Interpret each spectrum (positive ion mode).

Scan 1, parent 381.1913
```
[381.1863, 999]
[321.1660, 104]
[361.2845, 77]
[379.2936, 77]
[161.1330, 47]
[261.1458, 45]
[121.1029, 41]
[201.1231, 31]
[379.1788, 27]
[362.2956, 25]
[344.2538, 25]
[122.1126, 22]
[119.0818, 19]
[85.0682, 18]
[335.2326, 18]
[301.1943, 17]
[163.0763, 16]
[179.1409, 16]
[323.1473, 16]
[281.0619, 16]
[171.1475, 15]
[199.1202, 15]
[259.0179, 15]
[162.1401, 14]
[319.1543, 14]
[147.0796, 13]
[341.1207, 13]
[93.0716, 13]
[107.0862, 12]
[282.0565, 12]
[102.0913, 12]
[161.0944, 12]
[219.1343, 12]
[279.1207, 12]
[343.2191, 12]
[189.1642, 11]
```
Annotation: Low-mass fragments fit 161.1330 C12H17+, 107.0862 C8H11+. Observed at 284 s.

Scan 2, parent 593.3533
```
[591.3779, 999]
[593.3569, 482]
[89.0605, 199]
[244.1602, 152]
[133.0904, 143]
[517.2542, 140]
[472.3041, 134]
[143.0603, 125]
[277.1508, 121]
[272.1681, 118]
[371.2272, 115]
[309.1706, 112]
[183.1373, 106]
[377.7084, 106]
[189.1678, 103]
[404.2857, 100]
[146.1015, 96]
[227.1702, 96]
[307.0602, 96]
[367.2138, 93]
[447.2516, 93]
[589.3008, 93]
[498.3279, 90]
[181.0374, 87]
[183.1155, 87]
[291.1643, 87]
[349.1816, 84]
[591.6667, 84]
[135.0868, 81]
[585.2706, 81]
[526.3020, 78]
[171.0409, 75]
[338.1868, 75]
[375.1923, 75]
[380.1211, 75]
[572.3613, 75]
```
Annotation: Low-mass fragments fit 143.0603 C9H7N2+, 89.0605 C4H9O2+. Possible markers: 89.0605 (polyethylene glycol unit). Observed at 285 s.

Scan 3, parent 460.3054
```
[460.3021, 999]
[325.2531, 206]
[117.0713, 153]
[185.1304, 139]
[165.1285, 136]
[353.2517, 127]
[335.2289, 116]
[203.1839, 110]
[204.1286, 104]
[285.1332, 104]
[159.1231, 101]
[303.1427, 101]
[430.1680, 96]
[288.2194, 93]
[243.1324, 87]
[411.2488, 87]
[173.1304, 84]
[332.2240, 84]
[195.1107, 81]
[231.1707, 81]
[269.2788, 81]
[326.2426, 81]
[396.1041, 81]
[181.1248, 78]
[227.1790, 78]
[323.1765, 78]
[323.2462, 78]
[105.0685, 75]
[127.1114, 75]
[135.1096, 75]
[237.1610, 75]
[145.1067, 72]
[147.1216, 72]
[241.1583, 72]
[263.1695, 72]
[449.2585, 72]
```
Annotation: Tentative composition C27H42NO5+. A better scan would help confirm this. Observed at 286 s.

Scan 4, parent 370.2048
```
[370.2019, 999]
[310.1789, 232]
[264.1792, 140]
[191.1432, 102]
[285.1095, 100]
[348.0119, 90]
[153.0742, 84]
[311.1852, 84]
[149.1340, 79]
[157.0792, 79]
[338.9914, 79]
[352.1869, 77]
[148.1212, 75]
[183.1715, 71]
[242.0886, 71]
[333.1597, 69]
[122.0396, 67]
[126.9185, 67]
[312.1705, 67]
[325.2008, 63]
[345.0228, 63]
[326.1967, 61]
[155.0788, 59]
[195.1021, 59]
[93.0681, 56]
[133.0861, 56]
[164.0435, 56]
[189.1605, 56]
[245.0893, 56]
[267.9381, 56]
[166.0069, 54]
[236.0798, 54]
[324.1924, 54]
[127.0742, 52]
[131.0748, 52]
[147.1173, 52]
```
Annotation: Tentative composition C19H32NO4S+. A better scan would help confirm this. Observed at 288 s.

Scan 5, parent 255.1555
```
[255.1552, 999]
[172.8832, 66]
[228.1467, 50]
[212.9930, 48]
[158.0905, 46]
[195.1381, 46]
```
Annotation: Tentative composition C12H24NaO4+. A better scan would help confirm this. Observed at 288 s.

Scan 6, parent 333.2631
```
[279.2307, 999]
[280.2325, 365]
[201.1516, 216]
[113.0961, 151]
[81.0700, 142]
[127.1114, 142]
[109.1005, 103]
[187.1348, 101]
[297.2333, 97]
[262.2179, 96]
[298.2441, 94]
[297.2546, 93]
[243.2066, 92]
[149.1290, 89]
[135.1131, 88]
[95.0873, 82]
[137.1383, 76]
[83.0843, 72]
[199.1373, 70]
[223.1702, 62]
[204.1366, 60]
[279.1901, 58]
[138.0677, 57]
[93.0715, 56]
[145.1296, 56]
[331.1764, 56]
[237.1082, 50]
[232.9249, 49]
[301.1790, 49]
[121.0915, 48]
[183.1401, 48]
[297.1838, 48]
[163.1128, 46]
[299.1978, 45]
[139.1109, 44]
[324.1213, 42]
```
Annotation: Precursor loses 3 H2O to 279.2307. Likely formula C18H36O5 ([M+H]+, ion C18H37O5+). (p = 0.81). Observed at 291 s.
Chance of each structure for C18H36O5 [M+H]+: 9,10,13-trihydroxystearic acid, CCCCCC(O)CCC(O)C(O)CCCCCCCC(=O)O 0.05; 9,10,12-trihydroxyoctadecanoic acid, CCCCCCC(O)CC(O)C(O)CCCCCCCC(=O)O 0.04; Isophloionolic acid, O=C(O)CCCCCCCC(O)C(O)CCCCCCCCO 0.04; something else 0.87

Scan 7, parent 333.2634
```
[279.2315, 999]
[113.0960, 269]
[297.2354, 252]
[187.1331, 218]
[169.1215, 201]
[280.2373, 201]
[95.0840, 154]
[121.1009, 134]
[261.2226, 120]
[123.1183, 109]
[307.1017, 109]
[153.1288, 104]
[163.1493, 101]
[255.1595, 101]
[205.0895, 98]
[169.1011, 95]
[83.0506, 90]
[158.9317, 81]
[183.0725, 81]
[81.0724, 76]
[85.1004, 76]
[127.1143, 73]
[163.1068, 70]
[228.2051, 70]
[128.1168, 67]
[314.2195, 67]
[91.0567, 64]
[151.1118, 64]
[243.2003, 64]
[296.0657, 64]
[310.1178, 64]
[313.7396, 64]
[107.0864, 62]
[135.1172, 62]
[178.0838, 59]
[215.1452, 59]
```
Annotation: Precursor loses 3 H2O to 279.2315. Likely formula C18H36O5 ([M+H]+, ion C18H37O5+). A better scan would help confirm this. (p = 0.76). Observed at 292 s.

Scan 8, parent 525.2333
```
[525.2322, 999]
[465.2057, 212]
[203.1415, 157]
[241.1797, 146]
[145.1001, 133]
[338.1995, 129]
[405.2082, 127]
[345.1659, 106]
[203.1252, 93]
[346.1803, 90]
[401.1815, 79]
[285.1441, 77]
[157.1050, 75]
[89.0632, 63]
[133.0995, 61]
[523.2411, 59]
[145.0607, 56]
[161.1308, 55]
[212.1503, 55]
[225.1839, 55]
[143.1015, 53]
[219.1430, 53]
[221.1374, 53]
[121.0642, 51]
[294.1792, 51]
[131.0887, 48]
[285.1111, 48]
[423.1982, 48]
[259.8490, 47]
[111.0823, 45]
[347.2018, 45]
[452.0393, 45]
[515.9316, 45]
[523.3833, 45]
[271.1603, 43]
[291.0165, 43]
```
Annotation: Tentative composition C24H38NaO11+. A better scan would help confirm this. (p = 0.83). Observed at 292 s.

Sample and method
Source: Homo sapiens
Acquired on: maXis
Study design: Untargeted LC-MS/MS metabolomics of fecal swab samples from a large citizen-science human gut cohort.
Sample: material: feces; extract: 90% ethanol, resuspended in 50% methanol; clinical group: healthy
Title: AmericanGut3K dataset
Repository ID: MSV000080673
